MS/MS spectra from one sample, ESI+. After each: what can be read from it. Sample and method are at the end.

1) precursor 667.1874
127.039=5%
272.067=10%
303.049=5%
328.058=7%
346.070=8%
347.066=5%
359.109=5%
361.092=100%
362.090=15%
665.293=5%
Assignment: Likely formula C30H34O17 ([M+H]+, ion C30H35O17+). tR 208 s.
Assigned peaks: 127.039 = C6H7O3+; 303.049 = C15H11O7+; 359.109 = C19H19O7+; 361.092 = C18H17O8+

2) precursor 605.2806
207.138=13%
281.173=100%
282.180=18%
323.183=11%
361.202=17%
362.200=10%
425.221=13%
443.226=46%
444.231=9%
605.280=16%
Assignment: Neutral losses: C6H10O5 to 443.226, C12H20O10 to 281.173. tR 204 s.

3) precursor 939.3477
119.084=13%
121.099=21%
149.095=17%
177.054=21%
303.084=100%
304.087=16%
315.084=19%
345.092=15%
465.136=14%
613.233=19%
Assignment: Likely formula C44H58O22 ([M+H]+, ion C44H59O22+). tR 212 s.
Assigned peaks: 119.084 = C9H11+; 149.095 = C10H13O+; 177.054 = C10H9O3+; 303.084 = C16H15O6+; 315.084 = C17H15O6+; 345.092 = C25H13O2+; 465.136 = C22H25O11+; 613.233 = C25H41O17+

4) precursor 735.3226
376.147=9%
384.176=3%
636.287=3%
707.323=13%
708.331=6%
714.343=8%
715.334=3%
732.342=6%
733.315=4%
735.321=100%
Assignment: [M+Na]+ of C37H44N8O7; a weak lead is Citrusin II, CC1NC(=O)C2CCCN2C(=O)CNC(=O)CNC(=O)C(Cc2c[nH]c3ccccc23)NC(=O)C(Cc2ccccc2)NC(=O)C2CCCN2C1=O or something close to it. A better scan would help confirm this. tR 235 s.
Assigned peaks: 707.323 = C36H44N8NaO6+

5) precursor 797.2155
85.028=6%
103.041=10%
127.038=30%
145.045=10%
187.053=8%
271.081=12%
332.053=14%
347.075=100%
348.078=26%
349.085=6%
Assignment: Likely formula C35H40O21 ([M+H]+, ion C35H41O21+). tR 199 s.
Assigned peaks: 85.028 = C4H5O2+; 127.038 = C6H7O3+; 271.081 = C12H15O7+; 347.075 = C17H15O8+; 349.085 = C24H13O3+

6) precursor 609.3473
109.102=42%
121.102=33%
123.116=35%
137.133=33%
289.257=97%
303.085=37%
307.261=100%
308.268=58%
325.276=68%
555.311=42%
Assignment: Neutral losses: 3 H2O to 555.311. By mass alone: 137.133 C10H17+, 109.102 C8H13+. tR 213 s.

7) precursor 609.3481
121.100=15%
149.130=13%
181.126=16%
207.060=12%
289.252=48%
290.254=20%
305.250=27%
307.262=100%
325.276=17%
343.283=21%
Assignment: No confident match or formula. tR 213 s.

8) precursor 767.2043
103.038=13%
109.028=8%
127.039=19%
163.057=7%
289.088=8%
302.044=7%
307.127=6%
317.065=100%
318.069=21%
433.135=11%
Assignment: Likely formula C34H38O20 ([M+H]+, ion C34H39O20+). tR 198 s.
Assigned peaks: 103.038 = C4H7O3+; 109.028 = C6H5O2+; 127.039 = C6H7O3+; 289.088 = C12H17O8+; 317.065 = C16H13O7+; 433.135 = C18H25O12+
Structure candidates for C34H38O20 [M+H]+, most likely first: COc1cc(-c2oc3cc(O)cc(O)c3c(=O)c2OC2OC(COC(=O)CC(C)(O)CC(=O)O)C(O)C(O)C2OC2OC(C)C(=O)C(O)C2O)ccc1O (in silico) (0.11); other (0.89)

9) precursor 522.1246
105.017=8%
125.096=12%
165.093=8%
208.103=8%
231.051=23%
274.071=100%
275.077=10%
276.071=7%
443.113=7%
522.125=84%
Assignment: By mass alone: 105.017 C3H5O4+. tR 222 s.

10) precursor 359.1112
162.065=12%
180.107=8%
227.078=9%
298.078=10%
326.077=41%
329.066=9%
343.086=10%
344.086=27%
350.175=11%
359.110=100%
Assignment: Likely formula C19H18O7 ([M+H]+, ion C19H19O7+). tR 245 s.

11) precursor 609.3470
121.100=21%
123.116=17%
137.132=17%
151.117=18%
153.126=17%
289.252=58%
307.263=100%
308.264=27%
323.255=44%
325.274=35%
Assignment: Unknown. tR 214 s.

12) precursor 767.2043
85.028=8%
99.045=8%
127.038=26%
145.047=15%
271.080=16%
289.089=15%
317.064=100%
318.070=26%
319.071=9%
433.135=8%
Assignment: Likely formula C34H38O20 ([M+H]+, ion C34H39O20+). tR 197 s.
Assigned peaks: 85.028 = C4H5O2+; 99.045 = C5H7O2+; 127.038 = C6H7O3+; 271.080 = C12H15O7+; 289.089 = C12H17O8+; 317.064 = C16H13O7+; 433.135 = C18H25O12+
Structure candidates for C34H38O20 [M+H]+, most likely first: COc1cc(-c2oc3cc(O)cc(O)c3c(=O)c2OC2OC(COC(=O)CC(C)(O)CC(=O)O)C(O)C(O)C2OC2OC(C)C(=O)C(O)C2O)ccc1O (in silico) (0.11); other (0.89)

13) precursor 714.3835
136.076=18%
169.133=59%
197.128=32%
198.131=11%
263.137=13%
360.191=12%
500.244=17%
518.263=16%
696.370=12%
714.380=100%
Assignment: Likely formula C35H51N7O9 ([M+H]+, ion C35H52N7O9+). Likely class: Carboxylic acids and derivatives. A better scan would help confirm this. tR 214 s.
Assigned peaks: 136.076 = C8H10NO+; 169.133 = C9H17N2O+; 197.128 = C10H17N2O2+; 263.137 = C14H19N2O3+; 500.244 = C20H34N7O8+; 696.370 = C35H50N7O8+; 714.380 = precursor
Structure candidates for C35H51N7O9 [M+H]+, most likely first: CC(C)C1NC(=O)C2CCCN2C(=O)C(C(C)C)NC(=O)C2CCCN2C(=O)C(C(C)O)NC(=O)CNC(=O)C(Cc2ccc(O)cc2)NC1=O (in silico) (0.19); other (0.81)

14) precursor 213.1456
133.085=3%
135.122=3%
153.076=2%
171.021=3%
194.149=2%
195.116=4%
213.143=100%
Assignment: Composition C10H22NaO3+; not identified further. Another ion of the same compound would help confirm this. tR 233 s.

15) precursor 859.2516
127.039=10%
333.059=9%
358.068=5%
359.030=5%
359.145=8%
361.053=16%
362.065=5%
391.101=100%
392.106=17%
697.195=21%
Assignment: Tentative composition C37H47O23+. tR 197 s.
Assigned peaks: 127.039 = C6H7O3+; 333.059 = C16H13O8+; 361.053 = C17H13O9+; 391.101 = C19H19O9+; 697.195 = C31H37O18+

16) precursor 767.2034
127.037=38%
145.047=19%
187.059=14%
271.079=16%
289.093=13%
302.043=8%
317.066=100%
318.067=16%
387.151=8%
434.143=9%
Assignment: Likely formula C34H38O20 ([M+H]+, ion C34H39O20+). tR 199 s.
Assigned peaks: 127.037 = C6H7O3+; 187.059 = C8H11O5+; 271.079 = C12H15O7+; 289.093 = C12H17O8+; 317.066 = C16H13O7+; 387.151 = C14H27O12+
Structure candidates for C34H38O20 [M+H]+, most likely first: COc1cc(-c2oc3cc(O)cc(O)c3c(=O)c2OC2OC(COC(=O)CC(C)(O)CC(=O)O)C(O)C(O)C2OC2OC(C)C(=O)C(O)C2O)ccc1O (in silico) (0.11); other (0.89)

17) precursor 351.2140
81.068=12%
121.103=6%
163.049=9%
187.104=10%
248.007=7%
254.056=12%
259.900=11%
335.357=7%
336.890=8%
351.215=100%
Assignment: Tentative composition C20H31O5+. A better scan would help confirm this. tR 249 s.

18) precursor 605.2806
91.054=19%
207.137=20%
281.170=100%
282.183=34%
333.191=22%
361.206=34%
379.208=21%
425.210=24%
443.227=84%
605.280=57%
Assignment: Neutral losses: C6H10O5 to 443.227, C12H20O10 to 281.170. By mass alone: 91.054 C7H7+. tR 205 s.

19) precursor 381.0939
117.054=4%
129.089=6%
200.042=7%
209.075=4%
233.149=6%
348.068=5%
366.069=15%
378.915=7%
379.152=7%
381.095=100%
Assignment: Tentative composition C19H18NaO7+. tR 242 s.

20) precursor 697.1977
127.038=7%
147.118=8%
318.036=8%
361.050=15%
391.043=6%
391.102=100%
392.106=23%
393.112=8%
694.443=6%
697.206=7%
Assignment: Likely formula C31H36O18 ([M+H]+, ion C31H37O18+). tR 227 s.
Assigned peaks: 127.038 = C6H7O3+; 391.102 = C19H19O9+
Structure candidates for C31H36O18 [M+H]+, most likely first: COc1cc(-c2oc3c(OC)c(O)c(OC)c(OC)c3c(=O)c2OC2OC(COC(=O)CC(C)(O)CC(=O)O)C(O)C(O)C2O)ccc1O (0.26); other (0.74)

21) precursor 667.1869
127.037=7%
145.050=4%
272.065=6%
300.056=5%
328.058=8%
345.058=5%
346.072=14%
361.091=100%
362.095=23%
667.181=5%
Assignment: [M+H]+ of C30H34O17; a weak lead is COc1cc(-c2cc(=O)c3c(O)c(OC)c(O)c(OC)c3o2)ccc1OC1OC(COC(=O)CC(C)(O)CC(=O)O)C(O)C(O)C1O or something close to it. Likely class: Flavonoids. tR 211 s.
Assigned peaks: 127.037 = C6H7O3+; 145.050 = C6H9O4+; 345.058 = C17H13O8+; 361.091 = C18H17O8+; 667.181 = precursor
Structure candidates for C30H34O17 [M+H]+, most likely first: COc1cc(-c2cc(=O)c3c(O)c(OC)c(OC4OC(COC(=O)CC(C)(O)CC(=O)O)C(O)C(O)C4O)c(OC)c3o2)ccc1O (0.13); COc1cc(-c2cc(=O)c3c(O)c(OC)c(O)c(OC)c3o2)ccc1OC1OC(COC(=O)CC(C)(O)CC(=O)O)C(O)C(O)C1O (0.09); COc1cc(-c2cc(=O)c3c(O)c(OC)c(OC4OC(COC(=O)CC(C)(O)CC(=O)O)C(O)C(O)C4O)cc3o2)cc(OC)c1O (in silico) (0.07); other (0.71)

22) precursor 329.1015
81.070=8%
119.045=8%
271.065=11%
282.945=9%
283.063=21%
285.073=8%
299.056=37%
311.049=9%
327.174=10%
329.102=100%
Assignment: Tentative composition C18H17O6+. tR 247 s.

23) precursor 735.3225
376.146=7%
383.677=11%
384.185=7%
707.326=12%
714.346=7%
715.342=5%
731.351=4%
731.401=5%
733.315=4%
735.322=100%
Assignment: [M+Na]+ of C37H44N8O7; a weak lead is Citrusin II, CC1NC(=O)C2CCCN2C(=O)CNC(=O)CNC(=O)C(Cc2c[nH]c3ccccc23)NC(=O)C(Cc2ccccc2)NC(=O)C2CCCN2C1=O or something close to it. A better scan would help confirm this. tR 234 s.
Assigned peaks: 707.326 = C36H44N8NaO6+

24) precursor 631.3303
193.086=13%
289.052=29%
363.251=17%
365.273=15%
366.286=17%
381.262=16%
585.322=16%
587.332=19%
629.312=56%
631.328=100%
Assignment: Neutral losses: CH2O2 to 585.322. tR 214 s.

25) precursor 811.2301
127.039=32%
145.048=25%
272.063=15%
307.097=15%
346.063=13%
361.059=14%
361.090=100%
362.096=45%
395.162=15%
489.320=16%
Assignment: Tentative composition C36H43O21+. tR 232 s.
Assigned peaks: 127.039 = C6H7O3+; 145.048 = C6H9O4+; 307.097 = C19H15O4+; 361.059 = C10H17O14+; 361.090 = C18H17O8+; 395.162 = C27H23O3+

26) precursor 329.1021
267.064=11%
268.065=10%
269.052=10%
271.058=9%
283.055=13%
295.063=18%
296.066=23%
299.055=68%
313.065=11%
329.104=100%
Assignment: Likely formula C18H16O6 ([M+H]+, ion C18H17O6+). tR 245 s.
Assigned peaks: 267.064 = C16H11O4+; 271.058 = C15H11O5+; 299.055 = C16H11O6+; 329.104 = precursor
Structure candidates for C18H16O6 [M+H]+, most likely first: 4'-Hydroxy-5,6,7-trimethoxyflavone, COc1cc2oc(-c3ccc(O)cc3)cc(=O)c2c(OC)c1OC (0.24); 3-(3,4-dimethoxyphenyl)-7-hydroxy-2-methoxychromen-4-one, COc1ccc(-c2c(OC)oc3cc(O)ccc3c2=O)cc1OC (0.04); 2-(4-hydroxyphenyl)-6,7,8-trimethoxychromen-4-one, COc1cc2c(=O)cc(-c3ccc(O)cc3)oc2c(OC)c1OC (0.03); other (0.69)

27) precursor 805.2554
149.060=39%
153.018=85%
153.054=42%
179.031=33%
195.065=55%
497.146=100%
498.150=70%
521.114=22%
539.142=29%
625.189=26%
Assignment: Tentative composition C38H45O19+. tR 211 s.
Assigned peaks: 149.060 = C9H9O2+; 153.018 = C7H5O4+; 153.054 = C8H9O3+; 195.065 = C10H11O4+; 521.114 = C20H25O16+; 625.189 = C32H33O13+

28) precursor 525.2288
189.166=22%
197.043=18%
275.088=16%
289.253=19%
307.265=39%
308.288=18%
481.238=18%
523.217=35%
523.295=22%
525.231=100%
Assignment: Tentative composition C24H38NaO11+. A better scan would help confirm this. tR 204 s.

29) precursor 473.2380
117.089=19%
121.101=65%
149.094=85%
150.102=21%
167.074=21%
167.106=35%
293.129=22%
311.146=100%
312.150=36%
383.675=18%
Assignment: Tentative composition C23H37O10+. A better scan would help confirm this. tR 210 s.
Assigned peaks: 121.101 = C9H13+; 149.094 = C10H13O+; 167.106 = C10H15O2+; 311.146 = C16H23O6+

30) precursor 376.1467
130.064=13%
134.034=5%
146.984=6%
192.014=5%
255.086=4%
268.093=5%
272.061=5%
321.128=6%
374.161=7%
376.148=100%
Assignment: No annotation. tR 237 s.

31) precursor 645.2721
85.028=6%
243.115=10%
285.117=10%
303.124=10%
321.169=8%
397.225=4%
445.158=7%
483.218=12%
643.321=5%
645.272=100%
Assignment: Neutral losses: C6H10O5 to 483.218, C12H20O10 to 321.169. tR 215 s.

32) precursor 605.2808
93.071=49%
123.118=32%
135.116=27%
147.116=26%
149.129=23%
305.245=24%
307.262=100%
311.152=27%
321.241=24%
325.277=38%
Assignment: By mass alone: 123.118 C9H15+, 93.071 C7H9+. tR 207 s.

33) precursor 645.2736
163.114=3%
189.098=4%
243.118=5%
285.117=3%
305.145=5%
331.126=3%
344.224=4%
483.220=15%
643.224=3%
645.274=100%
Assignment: Neutral losses: C6H10O5 to 483.220. tR 215 s.

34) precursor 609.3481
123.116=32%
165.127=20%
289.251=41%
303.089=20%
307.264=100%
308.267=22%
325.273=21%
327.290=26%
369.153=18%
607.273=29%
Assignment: No confident match or formula. tR 208 s.

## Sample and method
Source: Citrus sinensis
Acquired on: maXis 4G
Extract: ethanol (100%)
Material: leaf
Title: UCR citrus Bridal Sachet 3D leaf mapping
